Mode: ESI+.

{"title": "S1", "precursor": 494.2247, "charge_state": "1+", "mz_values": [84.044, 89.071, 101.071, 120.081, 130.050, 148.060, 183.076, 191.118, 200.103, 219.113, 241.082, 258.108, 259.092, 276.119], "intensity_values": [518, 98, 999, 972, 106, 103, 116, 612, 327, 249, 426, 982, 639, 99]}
Ion formula probably C22H32N5O8+. (p = 0.79). Retention 2.3 min.
Candidates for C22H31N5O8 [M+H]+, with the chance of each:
- CC(N)C(=O)NC(Cc1ccccc1)C(=O)NC(CCC(N)=O)C(=O)NC(CCC(=O)O)C(=O)O (in silico): 0.04
- CC(NC(=O)CN)C(=O)NC(C)C(=O)NC(Cc1ccccc1)C(=O)NC(CCC(=O)O)C(=O)O (in silico): 0.03
- CC(NC(=O)C(N)Cc1ccccc1)C(=O)NC(CCC(N)=O)C(=O)NC(CCC(=O)O)C(=O)O (in silico): 0.03
- not listed: 0.90
Fragment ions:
- 276.119 = C10H18N3O6+
- 259.092 = C10H15N2O6+
- 258.108 = C10H16N3O5+
- 241.082 = C10H13N2O5+
- 219.113 = C12H15N2O2+
- 200.103 = C8H14N3O3+
- 191.118 = C11H15N2O+
- 183.076 = C8H11N2O3+
- 148.060 = C5H10NO4+
- 130.050 = C5H8NO3+
- 120.081 = C8H10N+
- 101.071 = C4H9N2O+
- 89.071 = C3H9N2O+
- 84.044 = C4H6NO+

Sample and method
Source given for the study: Mammalia
Instrument: Q Exactive
Preparation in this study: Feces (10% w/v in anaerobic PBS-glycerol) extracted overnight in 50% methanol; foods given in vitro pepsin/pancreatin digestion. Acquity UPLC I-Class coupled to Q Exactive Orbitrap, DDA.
Run details: extract: 50% methanol; material: in vitro digested food; method: LC-MS/MS, Q Exactive, DDA
Title: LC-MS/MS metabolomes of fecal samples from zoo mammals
Keywords: Feces
